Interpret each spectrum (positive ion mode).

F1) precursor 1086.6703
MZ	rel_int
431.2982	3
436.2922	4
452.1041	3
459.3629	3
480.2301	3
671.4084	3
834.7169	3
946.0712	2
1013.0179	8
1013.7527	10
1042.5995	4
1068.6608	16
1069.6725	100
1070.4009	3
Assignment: Ion formula probably C61H92N5O12+. Likely class: Carboxylic acids and derivatives. Observed at 3715 s.
Annotated peaks: 1069.6725 C61H91N5O11+• | 1068.6608 C61H90N5O11+
Ranked candidates for C61H91N5O12 [M+H]+: Sanglifehrin D, CCC1CC(C)C2(NC1=O)OC(CC(O)C(C)CCC=CC=C(C)C1CC=CC=CC(O)C(C)C3OC(C)(OC)CCC3C(=O)NC(C(C)C)C(=O)NC(Cc3cccc(O)c3)C(=O)N3CCCC(N3)C(=O)O1)C(C)C=C2C (0.39) | not listed (0.61)

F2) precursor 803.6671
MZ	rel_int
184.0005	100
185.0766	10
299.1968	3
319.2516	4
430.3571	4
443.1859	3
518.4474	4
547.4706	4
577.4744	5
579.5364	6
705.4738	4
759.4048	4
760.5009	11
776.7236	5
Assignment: A weak lead: PC O-38:1, C46H92NO7P, [M+H]+. What was isolated is the M+1 isotope of that ion. Observed at 3722 s.

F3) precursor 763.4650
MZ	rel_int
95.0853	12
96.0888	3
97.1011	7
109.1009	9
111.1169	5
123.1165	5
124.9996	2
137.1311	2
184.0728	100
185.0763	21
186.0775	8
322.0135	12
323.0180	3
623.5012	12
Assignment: By mass alone: 123.1165 C9H15+, 109.1009 C8H13+, 97.1011 C7H13+, 95.0853 C7H11+. Observed at 3803 s.

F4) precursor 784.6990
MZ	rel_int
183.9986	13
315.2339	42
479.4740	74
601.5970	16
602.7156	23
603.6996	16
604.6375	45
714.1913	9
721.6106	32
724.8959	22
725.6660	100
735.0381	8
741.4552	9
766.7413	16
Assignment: Ion formula probably C47H94NO7+. Observed at 3848 s.

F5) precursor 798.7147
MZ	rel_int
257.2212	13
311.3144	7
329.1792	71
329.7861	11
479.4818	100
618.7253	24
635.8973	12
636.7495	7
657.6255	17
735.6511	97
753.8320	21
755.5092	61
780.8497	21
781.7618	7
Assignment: Ion formula probably C48H96NO7+. Observed at 3884 s.

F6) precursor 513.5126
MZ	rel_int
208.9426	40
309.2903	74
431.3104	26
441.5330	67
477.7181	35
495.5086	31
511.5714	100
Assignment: Reads as inorganic or metal-containing ion. Observed at 3904 s.

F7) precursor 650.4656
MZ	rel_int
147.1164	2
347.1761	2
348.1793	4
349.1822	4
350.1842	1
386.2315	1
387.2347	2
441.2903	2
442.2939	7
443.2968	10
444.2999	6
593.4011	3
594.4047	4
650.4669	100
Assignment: Losses from the precursor: C4H8 to 594.4047. By mass alone: 147.1164 C11H15+. Observed at 3933 s.

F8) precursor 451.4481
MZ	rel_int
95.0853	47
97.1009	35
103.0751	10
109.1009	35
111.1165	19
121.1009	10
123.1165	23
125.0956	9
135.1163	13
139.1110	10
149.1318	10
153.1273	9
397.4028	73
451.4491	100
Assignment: Candidate ion formulas, none certain: C30H59O2+ (score 0.87, explains 100%). Assuming C30H59O2+: assigned ions: 397.4028 C26H53O2+, 153.1273 C10H17O+, 149.1318 C11H17+, 139.1110 C9H15O+, 135.1163 C10H15+, 125.0956 C8H13O+, 123.1165 C9H15+, 121.1009 C9H13+, 111.1165 C8H15+, 109.1009 C8H13+, 103.0751 C5H11O2+, 97.1009 C7H13+, 95.0853 C7H11+. Observed at 3982 s.

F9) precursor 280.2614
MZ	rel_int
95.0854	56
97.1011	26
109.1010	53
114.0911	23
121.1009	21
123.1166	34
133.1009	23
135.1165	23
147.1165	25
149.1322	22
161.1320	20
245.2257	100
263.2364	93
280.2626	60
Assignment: Probably FA 18:2 amide, C18H33NO, as [M+H]+. Observed at 4076 s.
Annotated peaks: 280.2626 C18H34NO+ (precursor) | 263.2364 C18H31O+ | 245.2257 C18H29+ | 149.1322 C11H17+ | 147.1165 C11H15+ | 135.1165 C10H15+ | 133.1009 C10H13+ | 123.1166 C9H15+ | 121.1009 C9H13+ | 114.0911 C6H12NO+ | 109.1010 C8H13+ | 97.1011 C7H13+ | 95.0854 C7H11+

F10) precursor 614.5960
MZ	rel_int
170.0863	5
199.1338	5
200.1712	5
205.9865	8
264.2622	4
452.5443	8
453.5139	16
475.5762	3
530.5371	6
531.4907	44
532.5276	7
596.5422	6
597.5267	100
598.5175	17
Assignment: Ion formula probably C38H78NO4+. What was isolated is the M+2 isotope of that ion. Observed at 4101 s.

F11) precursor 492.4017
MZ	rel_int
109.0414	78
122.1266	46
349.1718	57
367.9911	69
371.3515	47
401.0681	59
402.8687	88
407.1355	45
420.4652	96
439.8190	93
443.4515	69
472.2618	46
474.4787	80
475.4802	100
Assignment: Ion formula probably C30H54NO4+. A better scan would help confirm this. Observed at 4115 s.

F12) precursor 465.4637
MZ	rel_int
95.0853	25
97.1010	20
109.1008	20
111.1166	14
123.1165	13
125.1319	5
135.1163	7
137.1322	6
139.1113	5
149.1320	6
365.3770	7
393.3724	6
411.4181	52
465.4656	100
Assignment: Candidate ion formulas, none certain: C31H61O2+ (score 0.86, explains 97%). Assuming C31H61O2+: fragment formulas: 411.4181 C27H55O2+, 393.3724 C26H49O2+, 365.3770 C25H49O+, 149.1320 C11H17+, 139.1113 C9H15O+, 137.1322 C10H17+, 135.1163 C10H15+, 125.1319 C9H17+, 123.1165 C9H15+, 111.1166 C8H15+, 109.1008 C8H13+, 97.1010 C7H13+, 95.0853 C7H11+. Observed at 4175 s.

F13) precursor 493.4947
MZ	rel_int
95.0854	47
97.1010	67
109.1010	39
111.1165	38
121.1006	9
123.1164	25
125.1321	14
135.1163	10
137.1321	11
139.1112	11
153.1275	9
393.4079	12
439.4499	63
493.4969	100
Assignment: Candidate ion formulas, none certain: C33H65O2+ (score 0.86, explains 100%). Assuming C33H65O2+: assigned ions: 439.4499 C29H59O2+, 393.4079 C27H53O+, 153.1275 C10H17O+, 139.1112 C9H15O+, 137.1321 C10H17+, 135.1163 C10H15+, 125.1321 C9H17+, 123.1164 C9H15+, 121.1006 C9H13+, 111.1165 C8H15+, 109.1010 C8H13+, 97.1010 C7H13+, 95.0854 C7H11+. Observed at 4187 s.

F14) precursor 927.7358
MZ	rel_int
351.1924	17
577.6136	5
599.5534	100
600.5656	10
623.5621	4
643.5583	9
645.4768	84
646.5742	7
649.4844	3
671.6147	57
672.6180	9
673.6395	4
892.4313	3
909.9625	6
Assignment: Ion formula probably C59H100NaO6+. Observed at 4231 s.
Annotated peaks: 671.6147 C41H83O6+ | 351.1924 C21H28NaO3+

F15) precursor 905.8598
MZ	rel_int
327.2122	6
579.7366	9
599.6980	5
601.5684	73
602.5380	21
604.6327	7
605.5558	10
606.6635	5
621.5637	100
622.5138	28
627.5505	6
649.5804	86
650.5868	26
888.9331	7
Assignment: Ion formula probably C57H113N2O5+. This ion alone may not settle the call. Observed at 4285 s.

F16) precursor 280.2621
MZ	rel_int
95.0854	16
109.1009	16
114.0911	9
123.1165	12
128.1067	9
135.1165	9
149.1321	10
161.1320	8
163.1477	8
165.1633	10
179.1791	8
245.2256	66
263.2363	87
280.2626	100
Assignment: A weak lead: FA 18:2 amide, C18H33NO, [M+H]+. Observed at 4314 s.
Annotated peaks: 280.2626 C18H34NO+ (precursor) | 263.2363 C18H31O+ | 245.2256 C18H29+ | 179.1791 C13H23+ | 165.1633 C12H21+ | 163.1477 C12H19+ | 149.1321 C11H17+ | 135.1165 C10H15+ | 128.1067 C7H14NO+ | 123.1165 C9H15+ | 114.0911 C6H12NO+ | 109.1009 C8H13+ | 95.0854 C7H11+

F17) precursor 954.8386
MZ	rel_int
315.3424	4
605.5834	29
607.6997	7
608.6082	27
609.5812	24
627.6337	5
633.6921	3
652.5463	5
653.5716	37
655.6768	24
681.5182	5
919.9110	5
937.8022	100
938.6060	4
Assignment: The ion is C61H112NO6+. Likely class: Glycerolipids. A better scan would help confirm this. Observed at 4320 s.
Annotated peaks: 655.6768 C46H87O+ | 653.5716 C40H77O6+ | 652.5463 C39H74NO6+ | 609.5812 C39H77O4+ | 605.5834 C40H77O3+

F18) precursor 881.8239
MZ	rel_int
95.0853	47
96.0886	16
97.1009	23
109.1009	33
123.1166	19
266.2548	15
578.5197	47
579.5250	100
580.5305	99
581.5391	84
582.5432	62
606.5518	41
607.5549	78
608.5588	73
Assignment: By mass alone: 123.1166 C9H15+, 109.1009 C8H13+, 97.1009 C7H13+, 95.0853 C7H11+. Observed at 4331 s.

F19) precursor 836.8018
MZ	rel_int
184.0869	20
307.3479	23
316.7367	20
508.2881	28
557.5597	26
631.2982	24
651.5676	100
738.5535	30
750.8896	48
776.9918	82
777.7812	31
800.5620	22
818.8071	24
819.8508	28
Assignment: Ion formula probably C53H106NO5+. A better scan would help confirm this. Observed at 4368 s.

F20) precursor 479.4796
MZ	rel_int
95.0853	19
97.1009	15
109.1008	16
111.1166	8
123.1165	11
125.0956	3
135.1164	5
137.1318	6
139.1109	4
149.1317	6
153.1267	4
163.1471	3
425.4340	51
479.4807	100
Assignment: Ion formula probably C32H63O2+. Observed at 4371 s.
Annotated peaks: 479.4807 C32H63O2+ (precursor) | 425.4340 C28H57O2+ | 163.1471 C12H19+ | 153.1267 C10H17O+ | 149.1317 C11H17+ | 139.1109 C9H15O+ | 137.1318 C10H17+ | 135.1164 C10H15+ | 125.0956 C8H13O+ | 123.1165 C9H15+ | 111.1166 C8H15+ | 109.1008 C8H13+ | 97.1009 C7H13+ | 95.0853 C7H11+

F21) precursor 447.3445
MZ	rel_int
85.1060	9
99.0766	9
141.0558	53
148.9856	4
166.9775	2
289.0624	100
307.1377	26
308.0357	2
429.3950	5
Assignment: Ion formula probably C28H47O4+. Much of the strong signal is not assigned to this ion. Observed at 4412 s.

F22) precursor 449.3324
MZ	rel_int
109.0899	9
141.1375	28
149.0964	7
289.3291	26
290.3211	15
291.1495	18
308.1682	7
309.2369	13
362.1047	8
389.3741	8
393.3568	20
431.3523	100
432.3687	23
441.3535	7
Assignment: By mass alone: 149.0964 C10H13O+, 141.1375 C8H17N2+. Observed at 4498 s.

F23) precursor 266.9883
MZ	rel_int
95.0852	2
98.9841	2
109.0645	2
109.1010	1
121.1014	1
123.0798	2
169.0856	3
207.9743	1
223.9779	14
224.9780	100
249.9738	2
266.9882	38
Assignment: Reads as inorganic or metal-containing ion. Observed at 4580 s.

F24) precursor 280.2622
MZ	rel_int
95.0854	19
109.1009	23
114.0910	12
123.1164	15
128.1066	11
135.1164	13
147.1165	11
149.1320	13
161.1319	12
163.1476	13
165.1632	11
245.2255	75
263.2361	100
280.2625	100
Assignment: Probably FA 18:2 amide, C18H33NO, as [M+H]+. Observed at 4596 s.
Annotated peaks: 280.2625 C18H34NO+ (precursor) | 263.2361 C18H31O+ | 245.2255 C18H29+ | 165.1632 C12H21+ | 163.1476 C12H19+ | 149.1320 C11H17+ | 147.1165 C11H15+ | 135.1164 C10H15+ | 128.1066 C7H14NO+ | 123.1164 C9H15+ | 114.0910 C6H12NO+ | 109.1009 C8H13+ | 95.0854 C7H11+

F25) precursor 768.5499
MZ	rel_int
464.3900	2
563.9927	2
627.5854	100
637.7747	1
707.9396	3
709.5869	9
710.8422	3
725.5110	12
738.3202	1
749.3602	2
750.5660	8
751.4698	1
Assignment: Ion formula probably C43H79NO8P+. A better scan would help confirm this. Observed at 4673 s.
Annotated peaks: 725.5110 C41H74O8P+

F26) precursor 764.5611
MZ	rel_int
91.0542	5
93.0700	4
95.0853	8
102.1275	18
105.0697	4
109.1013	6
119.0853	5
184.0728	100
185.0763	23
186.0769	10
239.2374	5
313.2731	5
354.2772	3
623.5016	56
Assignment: By mass alone: 109.1013 C8H13+, 102.1275 C6H16N+, 95.0853 C7H11+, 91.0542 C7H7+. Observed at 4817 s.

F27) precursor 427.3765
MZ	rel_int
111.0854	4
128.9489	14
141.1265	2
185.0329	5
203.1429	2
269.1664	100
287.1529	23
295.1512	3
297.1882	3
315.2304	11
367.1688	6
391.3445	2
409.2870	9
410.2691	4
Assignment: The ion is C26H51O4+. A better scan would help confirm this. Much of the strong signal is not assigned to this ion. Observed at 4861 s.

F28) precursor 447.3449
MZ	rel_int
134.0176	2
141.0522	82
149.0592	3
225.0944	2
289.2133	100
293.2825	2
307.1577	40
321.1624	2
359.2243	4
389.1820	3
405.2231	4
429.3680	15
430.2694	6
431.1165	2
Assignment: Ion formula probably C28H47O4+. Much of the strong signal is not assigned to this ion. Observed at 4880 s.

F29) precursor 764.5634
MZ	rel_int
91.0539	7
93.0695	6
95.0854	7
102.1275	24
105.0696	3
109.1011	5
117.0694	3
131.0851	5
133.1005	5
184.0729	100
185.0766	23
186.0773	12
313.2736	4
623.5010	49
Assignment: By mass alone: 109.1011 C8H13+, 102.1275 C6H16N+, 95.0854 C7H11+, 93.0695 C7H9+, 91.0539 C7H7+. Observed at 4885 s.

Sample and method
Organism or sample type: Mus musculus
MS platform: LTQ Orbitrap Velos
Treatment: West Nile virus E218A mutant
Material: brain cortex
Extract: MPLEx chloroform/methanol, lipid phase
Strain: C57BL/6J
Time: 1 days
Method: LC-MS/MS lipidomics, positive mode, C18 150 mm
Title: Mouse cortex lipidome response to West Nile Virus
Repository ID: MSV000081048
